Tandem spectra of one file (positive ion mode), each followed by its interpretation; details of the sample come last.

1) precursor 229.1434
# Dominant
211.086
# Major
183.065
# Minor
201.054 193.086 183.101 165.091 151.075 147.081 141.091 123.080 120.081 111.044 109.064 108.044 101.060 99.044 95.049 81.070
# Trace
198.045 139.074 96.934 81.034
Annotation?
Mass differences fit C2H6O to 183.101. Small ions: 141.091 C8H13O2+, 123.080 C8H11O+, 120.081 C8H10N+, 111.044 C6H7O2+, 101.060 C5H9O2+, 99.044 C5H7O2+, 95.049 C6H7O+, 81.070 C6H9+, 81.034 C5H5O+. RT = 2.0 min

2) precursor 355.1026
# Dominant
163.039 [C9H7O3+ caffeoyl acylium]
# Minor
145.028 [C9H5O2+] 98.097
# Trace
135.044 [C8H7O2+ (*C=Cc1ccc(O)c(O)c1)]
Which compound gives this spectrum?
[M+H]+ of C16H18O9, probably Chlorogenic Acid, O=C(C=Cc1ccc(O)c(O)c1)OC1CC(O)(C(=O)O)CC(O)C1O. RT = 2.2 min.
Chance of each structure for C16H18O9 [M+H]+: Chlorogenic Acid, O=C(C=Cc1ccc(O)c(O)c1)OC1CC(O)(C(=O)O)CC(O)C1O 85%; Cryptochlorogenic acid, O=C(C=Cc1ccc(O)c(O)c1)OC1C(O)CC(O)(C(=O)O)CC1O 4%; other 11%

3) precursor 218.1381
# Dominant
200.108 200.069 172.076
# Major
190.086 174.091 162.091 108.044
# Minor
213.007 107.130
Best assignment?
Tentative composition C10H20NO4+. This scan alone may not settle the call. RT = 1.7 min

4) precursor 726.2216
# Dominant
283.060 [C16H11O5+] 163.039 [C9H7O3+]
# Major
325.071 [C18H13O6+]
# Minor
517.135 [C25H25O12+] 343.081 [C18H15O7+] 301.071 [C16H13O6+] 255.066 [C15H11O4+] 233.045 [C12H9O5+] 137.023 [C7H5O3+]
# Trace
499.125 [C25H23O11+] 353.688 297.076 [C17H13O5+] 265.050 [C16H9O4+] 248.173 217.072 [C9H13O6+] 191.033 [C10H7O4+] 161.060 [C10H9O2+] 147.044 [C9H7O2+] 139.038 [C7H7O3+] 111.044 [C6H7O2+]
What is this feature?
Tentative composition C32H40NO18+. RT = 1.8 min

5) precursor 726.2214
# Dominant
283.060 [C16H11O5+] 163.039 [C9H7O3+]
# Major
325.071 [C18H13O6+]
# Minor
517.134 [C25H25O12+] 301.070 [C16H13O6+] 265.050 [C16H9O4+] 255.066 [C15H11O4+] 233.044 [C12H9O5+] 147.044 [C9H7O2+] 137.023 [C7H5O3+]
# Trace
499.125 [C25H23O11+] 343.082 [C18H15O7+] 297.076 [C17H13O5+] 217.071 [C9H13O6+] 191.034 [C10H7O4+] 161.059 [C10H9O2+] 139.039 [C7H7O3+] 111.044 [C6H7O2+]
What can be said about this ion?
Tentative composition C32H40NO18+. RT = 2.0 min

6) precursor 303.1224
# Dominant
137.060 [C8H9O2+ (loss of C9H10O3)]
# Major
195.088 163.040 [C9H7O3+ (loss of C8H12O2)]
# Minor
257.129 211.075 [C14H11O2+ (loss of C3H8O3)] 183.080 [C13H11O+ (loss of C4H8O4)] 151.075 [C9H11O2+ (loss of C8H8O3)] 81.034 [C5H5O+]
# Trace
271.096 [C16H15O4+ (loss of CH4O)] 243.102 [C15H15O3+ (loss of C2H4O2)] 188.957 165.071 [C13H9+ (loss of C4H10O5)] 149.060 [C9H9O2+ (loss of C8H10O3)] 138.065
Annotation?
Tentative composition C17H19O5+. RT = 1.7 min

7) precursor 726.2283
# Dominant
283.060 [C16H11O5+] 163.039 [C9H7O3+]
# Major
325.070 [C18H13O6+]
# Minor
517.135 [C25H25O12+] 343.083 [C21H13NO4+•] 301.071 [C16H13O6+] 265.049 [C16H9O4+] 255.065 [C15H11O4+] 233.044 [C12H9O5+] 217.070 [C9H13O6+] 137.023 [C7H5O3+]
# Trace
499.120 475.128 [C16H27O16+] 297.076 [C17H13O5+] 191.034 [C10H7O4+] 147.044 [C9H7O2+] 129.055 [C6H9O3+] 111.044 [C6H7O2+]
What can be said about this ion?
Tentative composition C32H40NO18+. RT = 1.9 min

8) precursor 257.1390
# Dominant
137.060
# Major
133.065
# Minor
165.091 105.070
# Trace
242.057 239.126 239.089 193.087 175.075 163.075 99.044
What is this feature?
Tentative formulas, best first: C13H21O5+ (score 0.87, explains 77%). If right, neutral C13H20O5, [M+H]+. If C13H21O5+: fragments: 193.087 C11H13O3+, 175.075 C11H11O2+, 165.091 C10H13O2+, 163.075 C10H11O2+, 137.060 C8H9O2+, 133.065 C9H9O+, 105.070 C8H9+, 99.044 C5H7O2+. RT = 2.2 min

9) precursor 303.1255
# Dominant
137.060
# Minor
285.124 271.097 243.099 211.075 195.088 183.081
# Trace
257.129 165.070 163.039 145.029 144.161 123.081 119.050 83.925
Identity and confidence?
Tentative formulas, best first: C17H20ClN2O+ (score 0.35, explains 52%). RT = 1.8 min

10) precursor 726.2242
# Dominant
283.060 [C16H11O5+] 163.039 [C9H7O3+]
# Major
325.070 [C18H13O6+]
# Minor
517.132 [C25H25O12+] 343.083 [C21H13NO4+•] 301.071 [C16H13O6+] 265.050 [C16H9O4+] 255.066 [C15H11O4+] 233.044 [C12H9O5+] 137.024 [C7H5O3+]
# Trace
499.126 325.105 283.090 217.071 [C9H13O6+] 191.034 [C10H7O4+] 161.060 [C10H9O2+] 147.044 [C9H7O2+] 139.039 [C7H7O3+] 129.055 [C6H9O3+] 111.044 [C6H7O2+]
Which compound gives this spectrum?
Tentative composition C32H40NO18+. RT = 1.9 min

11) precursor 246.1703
# Dominant
122.060 [C7H8NO+ (loss of C5H16O3)]
# Major
228.102 108.044 [C6H6NO+ (loss of C6H18O3)]
# Minor
231.089 228.196 228.065 200.107 186.091 151.095 150.091 [C9H12NO+ (loss of C3H12O3)] 136.075 123.100 109.048 99.044 [C5H7O2+ (loss of C7H17NO2)] 96.044 [C5H6NO+ (loss of C7H18O3)] 95.049 [C6H7O+ (loss of C6H17NO3)] 81.034 [C5H5O+ (loss of C7H19NO3)]
# Trace
218.117 218.081 188.070 187.099 122.096 [C8H12N+ (loss of C4H12O4)]
Identity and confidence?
Tentative composition C12H24NO4+. RT = 2.2 min

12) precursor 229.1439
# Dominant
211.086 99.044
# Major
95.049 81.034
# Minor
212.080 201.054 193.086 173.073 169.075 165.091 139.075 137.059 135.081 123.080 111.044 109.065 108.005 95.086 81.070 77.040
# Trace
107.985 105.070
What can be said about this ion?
Small ions: 123.080 C8H11O+, 111.044 C6H7O2+, 109.065 C7H9O+, 99.044 C5H7O2+, 95.086 C7H11+, 95.049 C6H7O+, 81.070 C6H9+, 81.034 C5H5O+. RT = 2.1 min

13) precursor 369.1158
# Dominant
177.055 [C10H9O3+ (loss of C5H13NaO6)]
# Major
145.028 [C9H5O2+]
# Trace
163.040 117.033 [C8H5O+] 100.894 95.033 [C2H7O4+] 78.031
What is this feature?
Tentative composition C15H22NaO9+. This scan alone may not settle the call. RT = 2.0 min

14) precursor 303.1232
# Dominant
137.060 [C8H9O2+ (loss of C9H10O3)]
# Major
195.088
# Minor
257.127 243.102 [C15H15O3+ (loss of C2H4O2)] 211.075 [C14H11O2+ (loss of C3H8O3)] 183.080 [C13H11O+ (loss of C4H8O4)] 163.038 [C9H7O3+ (loss of C8H12O2)]
# Trace
275.113 271.098 268.785 239.068 161.060 [C10H9O2+ (loss of C7H10O3)] 151.075 [C9H11O2+ (loss of C8H8O3)] 131.048 122.036
What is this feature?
Tentative composition C17H19O5+. RT = 1.8 min

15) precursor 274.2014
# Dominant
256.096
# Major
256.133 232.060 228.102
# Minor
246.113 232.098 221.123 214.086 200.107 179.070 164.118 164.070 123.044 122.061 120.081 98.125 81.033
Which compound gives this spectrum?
Tentative composition C14H28NO4+. This scan alone may not settle the call. RT = 2.1 min

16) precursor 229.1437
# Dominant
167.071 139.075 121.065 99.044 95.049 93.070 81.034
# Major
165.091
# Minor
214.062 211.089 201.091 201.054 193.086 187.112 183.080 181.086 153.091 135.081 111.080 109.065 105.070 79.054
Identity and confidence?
Tentative formulas, best first: C12H21O4+ (score 0.66, explains 74%). If right, neutral C12H20O4, [M+H]+. If C12H21O4+: peaks explained: 181.086 C10H13O3+, 167.071 C9H11O3+, 165.091 C10H13O2+, 153.091 C9H13O2+, 139.075 C8H11O2+, 135.081 C9H11O+, 121.065 C8H9O+, 111.080 C7H11O+, 109.065 C7H9O+, 105.070 C8H9+, 99.044 C5H7O2+, 95.049 C6H7O+, 93.070 C7H9+, 81.034 C5H5O+, 79.054 C6H7+. RT = 2.2 min

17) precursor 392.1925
# Dominant
167.070 [C9H11O3+]
# Major
213.112 [C11H17O4+ (loss of C6H13NO5)] 195.101 [C11H15O3+ (loss of C6H15NO6)] 163.075 [C10H11O2+]
# Minor
149.024 [C8H5O3+] 135.080 [C9H11O+] 107.049 [C7H7O+]
# Trace
184.074 122.869 85.029 [C4H5O2+] 81.034 [C5H5O+]
Best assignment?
[M+NH4]+ of C17H26O9; a weak lead is Dihydrosyringin, COc1cc(CCCO)cc(OC)c1OC1OC(CO)C(O)C(O)C1O or something close to it. Class: Organooxygen compounds. RT = 2.0 min.
Chance of each structure for C17H26O9 [M+NH4]+: Dihydrosyringin, COc1cc(CCCO)cc(OC)c1OC1OC(CO)C(O)C(O)C1O 60%; other 40%

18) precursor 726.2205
# Dominant
283.060 [C16H11O5+] 163.039 [C9H7O3+]
# Major
325.070 [C18H13O6+]
# Minor
517.133 [C25H25O12+] 343.081 [C18H15O7+] 301.070 [C16H13O6+] 297.075 [C17H13O5+] 255.064 [C15H11O4+] 233.045 [C12H9O5+] 147.044 [C9H7O2+] 137.023 [C7H5O3+]
# Trace
499.126 355.102 [C16H19O9+] 265.049 [C16H9O4+] 217.071 [C9H13O6+] 191.035 [C10H7O4+] 161.060 [C10H9O2+] 139.040 [C7H7O3+] 111.045 [C6H7O2+]
Annotation?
Tentative composition C32H40NO18+. RT = 1.9 min

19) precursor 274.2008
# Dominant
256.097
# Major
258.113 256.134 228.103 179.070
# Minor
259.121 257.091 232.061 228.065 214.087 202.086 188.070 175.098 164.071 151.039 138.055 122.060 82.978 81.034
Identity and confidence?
Tentative composition C14H28NO4+. This scan alone may not settle the call. RT = 2.0 min

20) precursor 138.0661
# Dominant
138.066 [C6H8N3O+ (precursor)]
# Major
110.071 [C5H8N3+ (loss of CO)]
# Minor
83.060 [C4H7N2+ (loss of C2HNO)]
# Trace
123.043 [C5H5N3O+•] 120.044 111.055 [C5H7N2O+ (loss of HCN)] 109.040 [C5H5N2O+ (loss of CH3N)]
What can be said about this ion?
C6H8N3O+; most likely C6H7N3O as [M+H]+. No structure assigned. RT = 1.8 min

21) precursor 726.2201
# Dominant
283.060 [C16H11O5+] 163.039 [C9H7O3+]
# Major
325.070 [C18H13O6+]
# Minor
517.134 [C25H25O12+] 301.070 [C16H13O6+] 297.076 [C17H13O5+] 265.048 255.065 [C15H11O4+] 233.045 [C12H9O5+] 137.023 [C7H5O3+]
# Trace
589.094 501.091 343.081 [C18H15O7+] 217.072 [C9H13O6+] 191.033 [C10H7O4+] 147.044 [C9H7O2+]
Which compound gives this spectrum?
Tentative composition C32H40NO18+. RT = 1.8 min

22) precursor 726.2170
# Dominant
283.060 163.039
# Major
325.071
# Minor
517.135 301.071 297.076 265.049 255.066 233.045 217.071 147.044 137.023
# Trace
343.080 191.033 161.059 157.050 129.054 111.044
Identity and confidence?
Small ions: 157.050 C7H9O4+. Tentative formulas, best first: C39H36NO13+ (score 0.08, explains 97%). RT = 1.8 min

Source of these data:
Species named by the depositors: Homo sapiens
MS platform: Q Exactive
Run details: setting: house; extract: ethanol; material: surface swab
Study: Homechem LCMS data
Accession: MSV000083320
